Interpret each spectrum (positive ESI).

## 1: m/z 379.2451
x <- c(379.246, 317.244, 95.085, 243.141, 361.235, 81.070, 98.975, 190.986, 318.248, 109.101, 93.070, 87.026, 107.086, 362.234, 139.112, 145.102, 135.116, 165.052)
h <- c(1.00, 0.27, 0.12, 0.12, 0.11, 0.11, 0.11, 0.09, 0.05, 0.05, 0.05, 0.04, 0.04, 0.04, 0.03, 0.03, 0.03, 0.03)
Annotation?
Tentative composition C22H35O5+. This scan alone may not settle the call. tR 4.7 min.

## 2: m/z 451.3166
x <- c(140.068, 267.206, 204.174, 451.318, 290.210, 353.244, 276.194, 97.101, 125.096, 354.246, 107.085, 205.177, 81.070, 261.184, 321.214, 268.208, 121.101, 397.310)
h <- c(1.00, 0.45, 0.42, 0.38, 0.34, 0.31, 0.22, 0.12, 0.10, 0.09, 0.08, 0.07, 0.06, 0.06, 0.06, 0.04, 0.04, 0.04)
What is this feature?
Tentative composition C30H43O3+. This scan alone may not settle the call. Some main peaks are unassigned, so the spectrum may be mixed. tR 4.8 min.

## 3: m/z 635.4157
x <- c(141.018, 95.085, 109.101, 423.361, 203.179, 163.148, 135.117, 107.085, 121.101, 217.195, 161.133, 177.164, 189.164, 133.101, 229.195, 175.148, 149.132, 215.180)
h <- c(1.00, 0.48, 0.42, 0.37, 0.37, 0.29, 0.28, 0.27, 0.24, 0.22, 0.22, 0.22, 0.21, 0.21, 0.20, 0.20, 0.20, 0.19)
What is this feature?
Likely formula C36H58O9 ([M+H]+, ion C36H59O9+). (p = 0.89). tR 4.8 min.
Ranked candidates for C36H58O9 [M+H]+: soyasapogenol B 3-O-beta-glucuronide, CC1(C)CC(O)C2(C)CCC3(C)C(=CCC4C5(C)CCC(OC6OC(C(=O)O)C(O)C(O)C6O)C(C)(CO)C5CCC43C)C2C1, p=17% | something else, p=83%
Assigned peaks: m/z 95.085 C7H11+ | m/z 107.085 C8H11+ | m/z 109.101 C8H13+ | m/z 133.101 C10H13+ | m/z 135.117 C10H15+ | m/z 141.018 C6H5O4+ | m/z 149.132 C11H17+ | m/z 161.133 C12H17+ | m/z 163.148 C12H19+ | m/z 175.148 C13H19+ | m/z 177.164 C13H21+ | m/z 189.164 C14H21+ | m/z 203.179 C15H23+ | m/z 215.180 C16H23+ | m/z 217.195 C16H25+ | m/z 229.195 C17H25+ | m/z 423.361 C30H47O+

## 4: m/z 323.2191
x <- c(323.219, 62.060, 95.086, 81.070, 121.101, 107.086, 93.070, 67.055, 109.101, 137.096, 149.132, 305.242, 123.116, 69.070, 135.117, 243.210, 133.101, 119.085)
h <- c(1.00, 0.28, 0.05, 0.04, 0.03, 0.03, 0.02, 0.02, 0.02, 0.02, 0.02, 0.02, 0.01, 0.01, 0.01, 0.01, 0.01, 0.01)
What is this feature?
Tentative composition C19H31O4+. This scan alone may not settle the call. tR 4.8 min.

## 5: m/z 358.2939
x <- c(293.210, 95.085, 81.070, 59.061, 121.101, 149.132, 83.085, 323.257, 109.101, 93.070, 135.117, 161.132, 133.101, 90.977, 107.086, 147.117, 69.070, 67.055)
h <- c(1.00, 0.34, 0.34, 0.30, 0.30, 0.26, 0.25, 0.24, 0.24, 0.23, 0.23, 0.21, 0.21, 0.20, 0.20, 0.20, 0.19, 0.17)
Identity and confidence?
Tentative composition C20H40NO4+. (p = 0.50). tR 4.8 min.
Assigned peaks: m/z 67.055 C5H7+ | m/z 69.070 C5H9+ | m/z 81.070 C6H9+ | m/z 83.085 C6H11+ | m/z 93.070 C7H9+ | m/z 95.085 C7H11+ | m/z 107.086 C8H11+ | m/z 109.101 C8H13+ | m/z 133.101 C10H13+ | m/z 135.117 C10H15+ | m/z 147.117 C11H15+ | m/z 149.132 C11H17+ | m/z 161.132 C12H17+ | m/z 323.257 C20H35O3+ (loss of H2O + NH3)

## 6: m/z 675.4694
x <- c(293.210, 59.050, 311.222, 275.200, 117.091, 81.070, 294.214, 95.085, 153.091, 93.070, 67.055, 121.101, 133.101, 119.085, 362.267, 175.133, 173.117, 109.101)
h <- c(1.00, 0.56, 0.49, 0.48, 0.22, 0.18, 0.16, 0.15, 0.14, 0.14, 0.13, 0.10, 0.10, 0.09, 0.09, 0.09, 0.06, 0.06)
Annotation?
Fragments with one fitting formula: 119.085 C9H11+, 109.101 C8H13+, 93.070 C7H9+, 81.070 C6H9+, 67.055 C5H7+, 59.050 C3H7O+. tR 4.8 min.

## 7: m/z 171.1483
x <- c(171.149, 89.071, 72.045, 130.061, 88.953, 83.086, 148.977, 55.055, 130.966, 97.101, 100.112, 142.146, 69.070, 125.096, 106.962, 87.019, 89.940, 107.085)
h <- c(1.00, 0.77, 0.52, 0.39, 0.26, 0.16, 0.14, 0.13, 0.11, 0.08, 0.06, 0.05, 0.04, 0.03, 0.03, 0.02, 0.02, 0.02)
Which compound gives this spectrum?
Likely 3-Cyclohexyl-1,1-dimethylurea, CN(C)C(=O)NC1CCCCC1 (C9H18N2O, [M+H]+). (p = 0.73). tR 4.8 min.
Ranked candidates for C9H18N2O [M+H]+: 3-Cyclohexyl-1,1-dimethylurea, CN(C)C(=O)NC1CCCCC1, p=73% | something else, p=27%
Assigned peaks: m/z 55.055 C4H7+ | m/z 69.070 C5H9+ | m/z 72.045 C3H6NO+ (loss of C6H13N) | m/z 83.086 C6H11+ from *C1CCCCC1 | m/z 89.071 C3H9N2O+ (loss of C6H10) | m/z 97.101 C7H13+ (loss of C2H6N2O) | m/z 100.112 C6H14N+ from *NC1CCCCC1 | m/z 125.096 C8H13O+ (loss of CH6N2) | m/z 171.149 precursor

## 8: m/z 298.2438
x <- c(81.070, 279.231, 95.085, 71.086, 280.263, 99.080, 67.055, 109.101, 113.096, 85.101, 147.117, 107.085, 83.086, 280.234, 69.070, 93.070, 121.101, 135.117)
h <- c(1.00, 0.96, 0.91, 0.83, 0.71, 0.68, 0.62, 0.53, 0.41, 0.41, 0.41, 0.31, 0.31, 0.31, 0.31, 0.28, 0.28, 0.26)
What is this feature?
Tentative composition C18H33O3+. The selected precursor is its M+1 isotope peak. (p = 0.75). tR 4.9 min.

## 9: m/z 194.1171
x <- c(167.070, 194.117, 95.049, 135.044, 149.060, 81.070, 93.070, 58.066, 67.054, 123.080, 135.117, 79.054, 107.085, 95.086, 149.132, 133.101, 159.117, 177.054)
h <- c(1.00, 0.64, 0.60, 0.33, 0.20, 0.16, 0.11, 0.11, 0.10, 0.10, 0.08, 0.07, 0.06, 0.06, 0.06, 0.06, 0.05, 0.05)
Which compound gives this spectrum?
The ion is C11H16NO2+. (p = 0.97). tR 4.9 min.
Assigned peaks: m/z 58.066 C3H8N+ | m/z 67.054 C5H7+ | m/z 79.054 C6H7+ | m/z 81.070 C6H9+ | m/z 93.070 C7H9+ | m/z 95.049 C6H7O+ (loss of C5H9NO) | m/z 95.086 C7H11+ (loss of C4H5NO2) | m/z 107.085 C8H11+ (loss of C3H5NO2) | m/z 123.080 C8H11O+ (loss of C3H5NO) | m/z 133.101 C10H13+ (loss of CH3NO2) | m/z 135.044 C8H7O2+ (loss of C3H9N) | m/z 135.117 C10H15+ (loss of CHNO2) | m/z 149.060 C9H9O2+ (loss of C2H7N) | m/z 194.117 precursor

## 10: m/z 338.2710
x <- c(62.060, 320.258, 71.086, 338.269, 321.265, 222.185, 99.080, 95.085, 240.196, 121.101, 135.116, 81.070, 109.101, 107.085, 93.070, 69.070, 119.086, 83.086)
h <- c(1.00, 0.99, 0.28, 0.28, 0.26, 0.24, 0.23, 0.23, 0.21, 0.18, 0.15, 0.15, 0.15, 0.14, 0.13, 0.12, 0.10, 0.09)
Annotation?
Probably NAE 18:3;O, C20H35NO3, as [M+H]+. (p = 0.80). tR 4.9 min.
Assigned peaks: m/z 62.060 C2H8NO+ | m/z 69.070 C5H9+ | m/z 71.086 C5H11+ | m/z 81.070 C6H9+ | m/z 83.086 C6H11+ | m/z 93.070 C7H9+ | m/z 95.085 C7H11+ | m/z 99.080 C6H11O+ | m/z 107.085 C8H11+ | m/z 109.101 C8H13+ | m/z 119.086 C9H11+ | m/z 135.116 C10H15+ | m/z 222.185 C14H24NO+ | m/z 240.196 C14H26NO2+ (loss of C6H10O) | m/z 320.258 C20H34NO2+ (loss of H2O) | m/z 338.269 precursor

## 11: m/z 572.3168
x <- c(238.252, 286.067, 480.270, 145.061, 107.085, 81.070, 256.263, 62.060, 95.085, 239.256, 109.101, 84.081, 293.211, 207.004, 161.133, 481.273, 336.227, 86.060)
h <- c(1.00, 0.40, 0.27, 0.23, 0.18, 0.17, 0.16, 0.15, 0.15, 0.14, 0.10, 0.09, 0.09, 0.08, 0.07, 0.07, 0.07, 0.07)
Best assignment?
Fragments with one fitting formula: 161.133 C12H17+, 109.101 C8H13+, 86.060 C4H8NO+, 84.081 C5H10N+, 81.070 C6H9+, 62.060 C2H8NO+. tR 4.9 min.

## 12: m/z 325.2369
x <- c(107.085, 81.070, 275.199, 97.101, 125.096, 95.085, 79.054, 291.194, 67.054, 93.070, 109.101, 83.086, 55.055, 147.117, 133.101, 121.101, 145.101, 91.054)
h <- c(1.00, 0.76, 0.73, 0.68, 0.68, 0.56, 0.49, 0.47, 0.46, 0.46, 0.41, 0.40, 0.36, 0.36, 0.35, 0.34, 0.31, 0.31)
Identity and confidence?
Likely formula C19H32O4 ([M+H]+, ion C19H33O4+). (p = 0.80). tR 4.9 min.
Assigned peaks: m/z 55.055 C4H7+ | m/z 67.054 C5H7+ | m/z 79.054 C6H7+ | m/z 81.070 C6H9+ | m/z 83.086 C6H11+ | m/z 91.054 C7H7+ | m/z 93.070 C7H9+ | m/z 95.085 C7H11+ | m/z 97.101 C7H13+ | m/z 107.085 C8H11+ | m/z 109.101 C8H13+ | m/z 125.096 C8H13O+ | m/z 133.101 C10H13+ | m/z 145.101 C11H13+ | m/z 147.117 C11H15+ | m/z 275.199 C18H27O2+ (loss of CH6O2) | m/z 291.194 C18H27O3+ (loss of CH6O)

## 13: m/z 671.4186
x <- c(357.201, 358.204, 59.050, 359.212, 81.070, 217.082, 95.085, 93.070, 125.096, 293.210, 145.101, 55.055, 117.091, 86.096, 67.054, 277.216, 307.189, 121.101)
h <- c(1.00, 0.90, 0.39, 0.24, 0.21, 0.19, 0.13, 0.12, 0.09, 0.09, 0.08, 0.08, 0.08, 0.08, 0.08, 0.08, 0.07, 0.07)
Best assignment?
Tentative composition C37H60NaO9+. This ion alone may not settle the call. (p = 0.69). tR 4.9 min.
Assigned peaks: m/z 55.055 C4H7+ | m/z 59.050 C3H7O+ | m/z 67.054 C5H7+ | m/z 81.070 C6H9+ | m/z 93.070 C7H9+ | m/z 95.085 C7H11+ | m/z 117.091 C6H13O2+ | m/z 125.096 C8H13O+ | m/z 145.101 C11H13+ | m/z 217.082 C11H14NaO3+ | m/z 357.201 C20H30NaO4+

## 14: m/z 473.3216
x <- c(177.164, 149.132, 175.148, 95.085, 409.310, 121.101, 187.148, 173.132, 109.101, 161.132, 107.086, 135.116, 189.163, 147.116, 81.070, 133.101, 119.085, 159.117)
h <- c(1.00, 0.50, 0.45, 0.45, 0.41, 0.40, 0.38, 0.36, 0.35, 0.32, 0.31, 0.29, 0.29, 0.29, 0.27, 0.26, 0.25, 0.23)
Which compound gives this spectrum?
Likely formula C29H44O5 ([M+H]+, ion C29H45O5+). This scan alone may not settle the call. (p = 0.90). tR 5.0 min.
Assigned peaks: m/z 81.070 C6H9+ | m/z 95.085 C7H11+ | m/z 107.086 C8H11+ | m/z 109.101 C8H13+ | m/z 119.085 C9H11+ | m/z 133.101 C10H13+ | m/z 135.116 C10H15+ | m/z 147.116 C11H15+ | m/z 149.132 C11H17+ | m/z 159.117 C12H15+ | m/z 161.132 C12H17+ | m/z 173.132 C13H17+ | m/z 175.148 C13H19+ | m/z 177.164 C13H21+ | m/z 187.148 C14H19+ | m/z 189.163 C14H21+ | m/z 409.310 C28H41O2+ (loss of CH2O2 + H2O)

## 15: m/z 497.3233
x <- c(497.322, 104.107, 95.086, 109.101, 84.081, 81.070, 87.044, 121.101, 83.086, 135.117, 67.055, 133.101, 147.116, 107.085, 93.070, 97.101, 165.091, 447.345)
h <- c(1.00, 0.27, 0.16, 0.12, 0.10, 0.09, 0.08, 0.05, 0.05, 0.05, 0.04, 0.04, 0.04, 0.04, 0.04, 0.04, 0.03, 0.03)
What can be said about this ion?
Fragments with one fitting formula: 135.117 C10H15+, 109.101 C8H13+, 104.107 C5H14NO+, 97.101 C7H13+, 95.086 C7H11+, 93.070 C7H9+, 87.044 C4H7O2+, 84.081 C5H10N+, 83.086 C6H11+, 81.070 C6H9+, 67.055 C5H7+. Possible markers: 104.107 (choline), 84.081 (lysine or pipecolate immonium). tR 5.0 min.

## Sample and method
Organism: Mus musculus
Instrument: Q Exactive
Study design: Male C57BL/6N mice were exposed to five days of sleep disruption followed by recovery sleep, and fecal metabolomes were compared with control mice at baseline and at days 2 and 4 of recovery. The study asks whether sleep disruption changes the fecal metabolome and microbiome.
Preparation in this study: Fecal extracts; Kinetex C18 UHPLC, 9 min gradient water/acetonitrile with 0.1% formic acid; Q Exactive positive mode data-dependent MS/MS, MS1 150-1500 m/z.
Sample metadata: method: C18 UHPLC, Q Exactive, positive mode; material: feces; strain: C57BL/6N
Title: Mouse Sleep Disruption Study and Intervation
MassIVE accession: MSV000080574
